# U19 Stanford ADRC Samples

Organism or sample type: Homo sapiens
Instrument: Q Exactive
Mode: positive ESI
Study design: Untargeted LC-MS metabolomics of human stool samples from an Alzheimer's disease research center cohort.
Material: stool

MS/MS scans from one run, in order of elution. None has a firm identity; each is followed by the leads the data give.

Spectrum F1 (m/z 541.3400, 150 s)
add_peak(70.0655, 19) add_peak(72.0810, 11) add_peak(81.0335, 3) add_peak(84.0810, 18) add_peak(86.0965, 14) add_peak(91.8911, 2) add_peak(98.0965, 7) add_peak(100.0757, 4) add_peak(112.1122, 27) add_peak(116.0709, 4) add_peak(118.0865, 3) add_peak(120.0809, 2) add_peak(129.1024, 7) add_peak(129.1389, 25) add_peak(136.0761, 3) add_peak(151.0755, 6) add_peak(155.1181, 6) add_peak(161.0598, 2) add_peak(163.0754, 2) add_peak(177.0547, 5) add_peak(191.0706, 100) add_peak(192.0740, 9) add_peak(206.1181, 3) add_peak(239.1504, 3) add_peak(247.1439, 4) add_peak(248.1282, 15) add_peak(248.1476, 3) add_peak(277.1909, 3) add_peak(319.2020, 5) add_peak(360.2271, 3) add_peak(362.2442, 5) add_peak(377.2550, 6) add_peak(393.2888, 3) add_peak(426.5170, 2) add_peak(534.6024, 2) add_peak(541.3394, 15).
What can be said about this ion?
C30H45N4O5+; most likely C30H44N4O5 as [M+H]+. No structure assigned. (p = 0.87).
Peak assignments: 70.0655 C4H8N+; 72.0810 C4H10N+; 84.0810 C5H10N+; 86.0965 C5H12N+; 98.0965 C6H12N+; 112.1122 C7H14N+; 116.0709 C5H10NO2+; 129.1024 C6H13N2O+; 129.1389 C7H17N2+; 151.0755 C9H11O2+; 155.1181 C8H15N2O+; 177.0547 C10H9O3+; 191.0706 C11H11O3+; 247.1439 C14H19N2O2+; 248.1282 C14H18NO3+; 319.2020 C18H27N2O3+; 362.2442 C20H32N3O3+; 377.2550 C20H33N4O3+; 541.3394 precursor

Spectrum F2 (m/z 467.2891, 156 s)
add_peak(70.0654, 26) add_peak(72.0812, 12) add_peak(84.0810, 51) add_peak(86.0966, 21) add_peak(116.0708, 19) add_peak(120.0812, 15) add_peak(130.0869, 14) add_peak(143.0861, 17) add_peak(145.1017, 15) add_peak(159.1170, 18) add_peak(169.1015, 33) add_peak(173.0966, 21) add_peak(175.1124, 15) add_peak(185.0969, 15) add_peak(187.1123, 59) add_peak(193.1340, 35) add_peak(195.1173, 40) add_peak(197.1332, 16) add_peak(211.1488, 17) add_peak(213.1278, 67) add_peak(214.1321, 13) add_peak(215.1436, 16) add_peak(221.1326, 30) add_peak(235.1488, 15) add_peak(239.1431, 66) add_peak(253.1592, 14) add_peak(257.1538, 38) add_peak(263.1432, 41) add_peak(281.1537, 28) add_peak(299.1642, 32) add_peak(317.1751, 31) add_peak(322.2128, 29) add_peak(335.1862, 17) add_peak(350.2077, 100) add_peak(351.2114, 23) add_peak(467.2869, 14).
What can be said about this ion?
Low-mass fragments fit 169.1015 C13H13+, 159.1170 C12H15+, 145.1017 C11H13+, 143.0861 C11H11+, 130.0869 C6H12NO2+, 120.0812 C8H10N+, 116.0708 C5H10NO2+, 86.0966 C5H12N+, 84.0810 C5H10N+, 72.0812 C4H10N+, 70.0654 C4H8N+. Possible markers: 86.0966 (leucine or isoleucine immonium), 84.0810 (lysine or pipecolate immonium), 70.0654 (proline immonium). Formula: undetermined. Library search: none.

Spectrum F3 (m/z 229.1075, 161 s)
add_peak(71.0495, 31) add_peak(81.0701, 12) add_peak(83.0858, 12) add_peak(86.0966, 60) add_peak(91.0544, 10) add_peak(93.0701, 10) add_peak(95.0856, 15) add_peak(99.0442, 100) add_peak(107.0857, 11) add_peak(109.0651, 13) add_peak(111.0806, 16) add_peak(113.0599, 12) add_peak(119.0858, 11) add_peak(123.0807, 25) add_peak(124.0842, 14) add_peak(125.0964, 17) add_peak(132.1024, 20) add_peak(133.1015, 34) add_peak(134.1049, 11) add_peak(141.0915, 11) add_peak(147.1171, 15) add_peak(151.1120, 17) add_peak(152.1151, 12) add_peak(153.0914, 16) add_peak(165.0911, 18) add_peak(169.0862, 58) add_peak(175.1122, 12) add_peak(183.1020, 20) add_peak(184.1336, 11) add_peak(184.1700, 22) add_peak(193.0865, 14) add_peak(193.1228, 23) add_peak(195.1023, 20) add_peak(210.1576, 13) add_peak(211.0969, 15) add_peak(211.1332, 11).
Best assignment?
Losses from the precursor: H2O to 211.0969, CH2O2 to 183.1020, C2H4O2 to 169.0862, CH2O2 + H2O to 165.0911. Low-mass fragments fit 153.0914 C9H13O2+, 151.1120 C10H15O+, 141.0915 C8H13O2+, 125.0964 C8H13O+, 123.0807 C8H11O+, 119.0858 C9H11+, 113.0599 C6H9O2+, 111.0806 C7H11O+, 109.0651 C7H9O+, 107.0857 C8H11+, 99.0442 C5H7O2+, 95.0856 C7H11+, 93.0701 C7H9+, 91.0544 C7H7+, 86.0966 C5H12N+, 83.0858 C6H11+, 81.0701 C6H9+, 71.0495 C4H7O+. Possible markers: 86.0966 (leucine or isoleucine immonium). Formula: undetermined. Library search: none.

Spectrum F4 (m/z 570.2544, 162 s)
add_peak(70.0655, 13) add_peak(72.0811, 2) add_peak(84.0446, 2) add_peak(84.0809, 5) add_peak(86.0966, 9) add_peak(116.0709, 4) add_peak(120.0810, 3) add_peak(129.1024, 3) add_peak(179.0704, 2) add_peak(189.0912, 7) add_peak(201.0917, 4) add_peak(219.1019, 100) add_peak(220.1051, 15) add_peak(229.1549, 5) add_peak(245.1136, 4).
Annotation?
[M+NH4]+ of C27H36O12; a weak lead is 5'-Methoxyisolariciresinol 3alpha-O-beta-glucopyranoside, COc1cc2c(cc1O)C(c1cc(OC)c(O)c(OC)c1)C(COC1OC(CO)C(O)C(O)C1O)C(CO)C2 or something close to it. (p = 0.52).
Peak assignments: 189.0912 C12H13O2+; 219.1019 C13H15O3+

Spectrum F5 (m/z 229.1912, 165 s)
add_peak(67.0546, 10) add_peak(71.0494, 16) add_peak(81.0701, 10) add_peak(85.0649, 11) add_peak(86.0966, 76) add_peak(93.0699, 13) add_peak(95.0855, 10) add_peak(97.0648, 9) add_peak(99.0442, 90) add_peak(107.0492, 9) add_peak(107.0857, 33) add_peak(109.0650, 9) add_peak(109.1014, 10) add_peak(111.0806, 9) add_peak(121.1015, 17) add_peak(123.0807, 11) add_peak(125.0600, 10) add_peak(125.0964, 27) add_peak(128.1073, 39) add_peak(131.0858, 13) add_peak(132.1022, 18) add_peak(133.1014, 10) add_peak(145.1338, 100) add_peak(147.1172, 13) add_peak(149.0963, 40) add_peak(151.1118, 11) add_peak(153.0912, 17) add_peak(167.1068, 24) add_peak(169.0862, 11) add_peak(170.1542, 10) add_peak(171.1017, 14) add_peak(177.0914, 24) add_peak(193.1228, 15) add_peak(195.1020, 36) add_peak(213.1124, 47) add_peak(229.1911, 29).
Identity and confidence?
Best ion formula, uncertain: C12H25N2O2+. (p = 0.58).
Possible structures for C12H24N2O2 [M+H]+ (probability): CC(=O)NCCCCCNC(=O)CC(C)C (in silico): 8%; CCCCC(=O)NCCCCCNC(C)=O (in silico): 5%; other: 87%
Peak assignments: 67.0546 C5H7+; 71.0494 C4H7O+; 81.0701 C6H9+; 85.0649 C5H9O+; 86.0966 C5H12N+; 93.0699 C7H9+; 95.0855 C7H11+; 97.0648 C6H9O+; 99.0442 C5H7O2+; 107.0492 C7H7O+; 107.0857 C8H11+; 109.0650 C7H9O+; 109.1014 C8H13+; 111.0806 C7H11O+; 121.1015 C9H13+; 123.0807 C8H11O+; 125.0600 C7H9O2+; 125.0964 C8H13O+; 128.1073 C7H14NO+; 132.1022 C6H14NO2+; 133.1014 C10H13+; 145.1338 C7H17N2O+; 147.1172 C11H15+; 151.1118 C10H15O+; 170.1542 C10H20NO+; 229.1911 precursor

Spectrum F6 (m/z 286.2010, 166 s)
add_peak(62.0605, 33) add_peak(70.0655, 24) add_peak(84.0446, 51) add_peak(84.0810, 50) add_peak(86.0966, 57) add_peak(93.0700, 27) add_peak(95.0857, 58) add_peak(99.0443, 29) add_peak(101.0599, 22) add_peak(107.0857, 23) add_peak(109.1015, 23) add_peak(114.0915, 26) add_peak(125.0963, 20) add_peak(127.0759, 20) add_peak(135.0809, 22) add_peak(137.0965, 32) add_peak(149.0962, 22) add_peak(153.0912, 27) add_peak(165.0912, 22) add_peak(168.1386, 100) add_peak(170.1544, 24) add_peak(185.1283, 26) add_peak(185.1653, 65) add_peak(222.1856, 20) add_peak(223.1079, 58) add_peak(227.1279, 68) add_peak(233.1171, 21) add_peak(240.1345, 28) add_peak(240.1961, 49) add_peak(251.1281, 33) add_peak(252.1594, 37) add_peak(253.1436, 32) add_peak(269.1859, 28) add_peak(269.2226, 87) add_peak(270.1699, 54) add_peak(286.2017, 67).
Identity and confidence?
Best ion formula, uncertain: C15H28NO4+. (p = 0.84).
Peak assignments: 62.0605 C2H8NO+; 70.0655 C4H8N+; 84.0446 C4H6NO+; 84.0810 C5H10N+; 86.0966 C5H12N+; 93.0700 C7H9+; 95.0857 C7H11+; 99.0443 C5H7O2+; 101.0599 C5H9O2+; 107.0857 C8H11+; 109.1015 C8H13+; 114.0915 C6H12NO+; 125.0963 C8H13O+; 127.0759 C7H11O2+; 135.0809 C9H11O+; 137.0965 C9H13O+; 149.0962 C10H13O+; 153.0912 C9H13O2+; 168.1386 C10H18NO+; 170.1544 C10H20NO+; 222.1856 C14H24NO+; 227.1279 C12H19O4+; 240.1961 C14H26NO2+; 252.1594 C14H22NO3+; 270.1699 C14H24NO4+; 286.2017 precursor

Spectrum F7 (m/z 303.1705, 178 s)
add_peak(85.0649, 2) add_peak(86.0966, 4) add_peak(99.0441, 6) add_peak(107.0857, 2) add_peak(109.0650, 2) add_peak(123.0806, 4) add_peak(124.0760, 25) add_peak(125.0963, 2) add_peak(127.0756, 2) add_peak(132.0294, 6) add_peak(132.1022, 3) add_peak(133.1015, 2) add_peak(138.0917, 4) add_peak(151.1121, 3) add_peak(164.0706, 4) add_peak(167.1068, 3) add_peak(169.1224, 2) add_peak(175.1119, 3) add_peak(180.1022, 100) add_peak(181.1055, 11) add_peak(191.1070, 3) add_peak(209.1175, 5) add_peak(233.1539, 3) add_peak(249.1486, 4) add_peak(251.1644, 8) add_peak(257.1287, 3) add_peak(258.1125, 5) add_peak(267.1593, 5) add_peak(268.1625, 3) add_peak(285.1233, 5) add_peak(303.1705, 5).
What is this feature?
Best ion formula, uncertain: C17H23N2O3+. (p = 0.53).
Peak assignments: 99.0441 C5H7O2+; 123.0806 C8H11O+; 124.0760 C7H10NO+; 180.1022 C10H14NO2+; 209.1175 C12H17O3+; 258.1125 C15H16NO3+; 303.1705 precursor

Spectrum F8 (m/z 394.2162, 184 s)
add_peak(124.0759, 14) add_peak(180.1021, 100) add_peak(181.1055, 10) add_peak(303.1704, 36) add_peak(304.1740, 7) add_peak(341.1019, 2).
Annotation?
Ranked ion formulas (unconfirmed): C20H32N3O3S+ (90% of fragment height). The first would be C20H31N3O3S as [M+H]+. If C20H32N3O3S+: peaks explained: 303.1704 C17H23N2O3+, 180.1021 C10H14NO2+, 124.0759 C7H10NO+. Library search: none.
